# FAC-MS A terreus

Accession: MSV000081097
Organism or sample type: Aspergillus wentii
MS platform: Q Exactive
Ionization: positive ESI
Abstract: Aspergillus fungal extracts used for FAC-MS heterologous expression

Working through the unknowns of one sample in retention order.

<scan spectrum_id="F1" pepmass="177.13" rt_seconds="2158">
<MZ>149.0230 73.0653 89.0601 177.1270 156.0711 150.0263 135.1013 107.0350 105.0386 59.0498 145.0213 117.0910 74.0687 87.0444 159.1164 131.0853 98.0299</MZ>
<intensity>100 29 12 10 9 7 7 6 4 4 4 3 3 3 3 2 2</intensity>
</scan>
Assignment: No annotation.

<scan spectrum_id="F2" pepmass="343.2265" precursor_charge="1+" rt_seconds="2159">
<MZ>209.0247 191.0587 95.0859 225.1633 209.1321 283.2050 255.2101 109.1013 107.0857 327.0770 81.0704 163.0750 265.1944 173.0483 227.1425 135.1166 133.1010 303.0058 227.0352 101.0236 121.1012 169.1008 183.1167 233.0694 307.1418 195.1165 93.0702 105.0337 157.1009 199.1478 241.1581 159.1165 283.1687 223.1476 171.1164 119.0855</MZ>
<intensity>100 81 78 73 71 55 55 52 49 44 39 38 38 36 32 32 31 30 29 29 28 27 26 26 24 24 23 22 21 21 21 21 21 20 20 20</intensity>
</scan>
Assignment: Low-mass fragments fit 171.1164 C13H15+, 169.1008 C13H13+, 159.1165 C12H15+, 157.1009 C12H13+, 135.1166 C10H15+, 133.1010 C10H13+, 121.1012 C9H13+, 119.0855 C9H11+, 109.1013 C8H13+, 107.0857 C8H11+, 101.0236 C4H5O3+, 95.0859 C7H11+, 93.0702 C7H9+.

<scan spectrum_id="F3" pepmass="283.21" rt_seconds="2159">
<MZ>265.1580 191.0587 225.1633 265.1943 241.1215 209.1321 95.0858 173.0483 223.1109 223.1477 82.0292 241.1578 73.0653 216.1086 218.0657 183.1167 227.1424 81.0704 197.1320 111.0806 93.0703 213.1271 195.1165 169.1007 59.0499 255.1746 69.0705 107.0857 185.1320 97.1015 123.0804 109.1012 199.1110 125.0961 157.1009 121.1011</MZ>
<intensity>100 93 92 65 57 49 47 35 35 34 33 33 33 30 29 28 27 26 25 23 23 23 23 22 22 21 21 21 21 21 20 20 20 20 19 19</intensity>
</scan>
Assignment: Low-mass fragments fit 125.0961 C8H13O+, 123.0804 C8H11O+, 121.1011 C9H13+, 111.0806 C7H11O+, 109.1012 C8H13+, 107.0857 C8H11+, 97.1015 C7H13+, 95.0858 C7H11+.

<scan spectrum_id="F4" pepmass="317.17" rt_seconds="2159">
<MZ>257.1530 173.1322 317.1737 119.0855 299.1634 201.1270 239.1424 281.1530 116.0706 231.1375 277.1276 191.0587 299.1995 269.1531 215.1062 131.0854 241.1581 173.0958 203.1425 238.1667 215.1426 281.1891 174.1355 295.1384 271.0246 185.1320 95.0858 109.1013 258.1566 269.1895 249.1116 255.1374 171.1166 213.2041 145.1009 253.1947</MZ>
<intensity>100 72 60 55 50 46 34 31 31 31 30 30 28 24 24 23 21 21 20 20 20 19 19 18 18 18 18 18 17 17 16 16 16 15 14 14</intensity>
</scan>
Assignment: Low-mass fragments fit 173.1322 C13H17+, 131.0854 C10H11+, 119.0855 C9H11+, 116.0706 C5H10NO2+, 109.1013 C8H13+, 95.0858 C7H11+.

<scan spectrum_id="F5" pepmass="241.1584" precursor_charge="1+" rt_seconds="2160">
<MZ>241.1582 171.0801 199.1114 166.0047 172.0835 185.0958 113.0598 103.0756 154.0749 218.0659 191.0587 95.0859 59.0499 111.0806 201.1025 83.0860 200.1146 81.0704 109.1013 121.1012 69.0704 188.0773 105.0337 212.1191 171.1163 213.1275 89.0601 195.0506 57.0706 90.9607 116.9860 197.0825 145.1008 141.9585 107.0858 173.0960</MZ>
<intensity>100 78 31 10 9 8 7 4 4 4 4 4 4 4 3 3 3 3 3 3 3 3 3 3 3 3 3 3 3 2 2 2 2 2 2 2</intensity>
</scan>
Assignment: Unassigned.

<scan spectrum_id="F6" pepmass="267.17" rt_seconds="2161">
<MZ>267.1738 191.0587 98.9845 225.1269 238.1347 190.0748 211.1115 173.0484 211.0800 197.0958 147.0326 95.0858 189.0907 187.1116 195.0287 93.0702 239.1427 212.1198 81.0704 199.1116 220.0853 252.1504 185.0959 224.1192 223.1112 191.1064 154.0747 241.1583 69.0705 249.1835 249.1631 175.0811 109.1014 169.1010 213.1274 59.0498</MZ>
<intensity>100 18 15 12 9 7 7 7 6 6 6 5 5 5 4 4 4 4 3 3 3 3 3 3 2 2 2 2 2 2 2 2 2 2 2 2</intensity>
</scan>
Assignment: Low-mass fragments fit 109.1014 C8H13+, 95.0858 C7H11+, 93.0702 C7H9+.

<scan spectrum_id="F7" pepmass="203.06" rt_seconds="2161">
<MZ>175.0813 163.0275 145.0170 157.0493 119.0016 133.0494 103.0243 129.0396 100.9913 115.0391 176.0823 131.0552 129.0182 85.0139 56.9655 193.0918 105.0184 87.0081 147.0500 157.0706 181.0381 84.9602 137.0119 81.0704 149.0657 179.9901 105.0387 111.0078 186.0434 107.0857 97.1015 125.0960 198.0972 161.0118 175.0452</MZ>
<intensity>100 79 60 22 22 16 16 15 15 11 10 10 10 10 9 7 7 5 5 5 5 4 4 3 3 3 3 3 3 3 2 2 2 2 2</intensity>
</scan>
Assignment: No annotation.

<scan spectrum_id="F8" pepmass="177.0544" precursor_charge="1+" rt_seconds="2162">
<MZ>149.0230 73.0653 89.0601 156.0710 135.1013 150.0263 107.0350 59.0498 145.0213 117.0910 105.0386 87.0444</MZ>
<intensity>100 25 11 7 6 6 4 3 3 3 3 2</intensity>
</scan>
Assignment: Low-mass fragments fit 89.0601 C4H9O2+.

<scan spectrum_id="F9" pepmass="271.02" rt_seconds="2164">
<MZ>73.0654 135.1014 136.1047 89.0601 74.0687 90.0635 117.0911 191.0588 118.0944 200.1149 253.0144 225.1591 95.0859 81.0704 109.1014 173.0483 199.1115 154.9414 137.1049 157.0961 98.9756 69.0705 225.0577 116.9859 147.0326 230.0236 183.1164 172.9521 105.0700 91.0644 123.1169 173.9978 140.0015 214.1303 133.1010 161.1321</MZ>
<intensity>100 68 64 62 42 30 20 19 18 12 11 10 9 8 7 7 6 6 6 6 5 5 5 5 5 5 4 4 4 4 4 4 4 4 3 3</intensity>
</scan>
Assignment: Unassigned.

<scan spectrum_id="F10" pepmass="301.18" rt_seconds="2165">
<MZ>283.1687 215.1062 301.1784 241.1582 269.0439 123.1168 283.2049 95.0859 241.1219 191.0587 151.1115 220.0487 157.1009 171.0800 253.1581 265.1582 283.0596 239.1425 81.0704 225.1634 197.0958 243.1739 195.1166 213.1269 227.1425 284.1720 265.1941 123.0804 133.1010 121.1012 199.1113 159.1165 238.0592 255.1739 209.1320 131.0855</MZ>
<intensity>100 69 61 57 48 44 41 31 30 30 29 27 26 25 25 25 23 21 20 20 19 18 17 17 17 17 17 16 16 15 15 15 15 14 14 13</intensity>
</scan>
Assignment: Likely calcium adduct ion: CaC11H30N2O3Na+.

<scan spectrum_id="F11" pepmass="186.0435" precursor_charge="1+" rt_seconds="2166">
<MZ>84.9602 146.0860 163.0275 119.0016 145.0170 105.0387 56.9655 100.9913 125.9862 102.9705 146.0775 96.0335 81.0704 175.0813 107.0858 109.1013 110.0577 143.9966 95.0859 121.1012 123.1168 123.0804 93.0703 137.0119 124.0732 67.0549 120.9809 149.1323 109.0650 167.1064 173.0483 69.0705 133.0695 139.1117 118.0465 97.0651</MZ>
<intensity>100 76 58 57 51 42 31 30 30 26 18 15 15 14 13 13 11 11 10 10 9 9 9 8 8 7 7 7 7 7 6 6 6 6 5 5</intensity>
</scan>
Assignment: Low-mass fragments fit 123.0804 C8H11O+, 109.0650 C7H9O+, 107.0858 C8H11+, 97.0651 C6H9O+.

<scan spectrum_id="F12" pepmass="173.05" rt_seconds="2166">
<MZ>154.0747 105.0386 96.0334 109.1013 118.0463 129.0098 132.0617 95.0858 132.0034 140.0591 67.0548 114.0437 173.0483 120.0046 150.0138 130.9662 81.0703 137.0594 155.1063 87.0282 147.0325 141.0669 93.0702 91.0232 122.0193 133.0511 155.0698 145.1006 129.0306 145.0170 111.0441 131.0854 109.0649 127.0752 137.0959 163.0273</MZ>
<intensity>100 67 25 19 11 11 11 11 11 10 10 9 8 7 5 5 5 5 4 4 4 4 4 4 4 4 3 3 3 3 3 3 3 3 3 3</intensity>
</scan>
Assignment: Low-mass fragments fit 95.0858 C7H11+.

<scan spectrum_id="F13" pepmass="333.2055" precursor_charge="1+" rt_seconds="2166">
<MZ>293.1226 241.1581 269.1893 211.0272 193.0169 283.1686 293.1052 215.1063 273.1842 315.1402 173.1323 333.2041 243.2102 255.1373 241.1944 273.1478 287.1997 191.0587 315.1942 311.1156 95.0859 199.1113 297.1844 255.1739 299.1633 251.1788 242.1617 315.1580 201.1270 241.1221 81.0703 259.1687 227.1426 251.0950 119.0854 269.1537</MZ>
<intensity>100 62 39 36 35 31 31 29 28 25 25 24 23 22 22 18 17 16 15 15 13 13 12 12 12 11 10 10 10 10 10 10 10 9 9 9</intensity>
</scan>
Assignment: Low-mass fragments fit 173.1323 C13H17+, 119.0854 C9H11+, 95.0859 C7H11+.

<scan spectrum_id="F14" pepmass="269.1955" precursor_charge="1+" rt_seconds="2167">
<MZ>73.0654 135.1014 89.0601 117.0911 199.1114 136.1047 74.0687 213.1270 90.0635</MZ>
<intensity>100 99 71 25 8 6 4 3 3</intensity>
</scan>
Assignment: The ion at 135.1014 would be the monomer if this is a proton-bound dimer. Low-mass fragments fit 135.1014 C6H15O3+.

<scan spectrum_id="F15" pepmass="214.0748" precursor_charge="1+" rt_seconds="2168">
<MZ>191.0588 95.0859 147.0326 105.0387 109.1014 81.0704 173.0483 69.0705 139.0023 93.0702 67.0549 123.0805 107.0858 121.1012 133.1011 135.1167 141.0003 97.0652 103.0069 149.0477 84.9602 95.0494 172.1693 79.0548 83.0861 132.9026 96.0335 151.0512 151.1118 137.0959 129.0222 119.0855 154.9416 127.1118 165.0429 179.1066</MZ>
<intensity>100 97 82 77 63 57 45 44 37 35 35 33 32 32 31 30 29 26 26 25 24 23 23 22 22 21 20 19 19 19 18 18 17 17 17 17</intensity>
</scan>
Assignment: Low-mass fragments fit 151.1118 C10H15O+, 137.0959 C9H13O+, 135.1167 C10H15+, 123.0805 C8H11O+, 109.1014 C8H13+, 107.0858 C8H11+, 95.0859 C7H11+, 95.0494 C6H7O+, 93.0702 C7H9+.

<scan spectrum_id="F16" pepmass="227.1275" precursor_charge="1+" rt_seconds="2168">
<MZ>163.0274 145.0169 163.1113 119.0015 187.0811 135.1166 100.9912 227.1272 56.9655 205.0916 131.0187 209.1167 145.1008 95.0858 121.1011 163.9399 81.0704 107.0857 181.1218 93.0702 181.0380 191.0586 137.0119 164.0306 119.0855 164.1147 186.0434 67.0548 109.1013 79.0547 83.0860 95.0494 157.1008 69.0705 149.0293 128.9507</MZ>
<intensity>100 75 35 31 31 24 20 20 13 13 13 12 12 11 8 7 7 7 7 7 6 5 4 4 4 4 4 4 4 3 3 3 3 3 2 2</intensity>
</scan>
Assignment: Low-mass fragments fit 163.1113 C11H15O+, 135.1166 C10H15+, 121.1011 C9H13+, 107.0857 C8H11+, 95.0858 C7H11+, 93.0702 C7H9+.
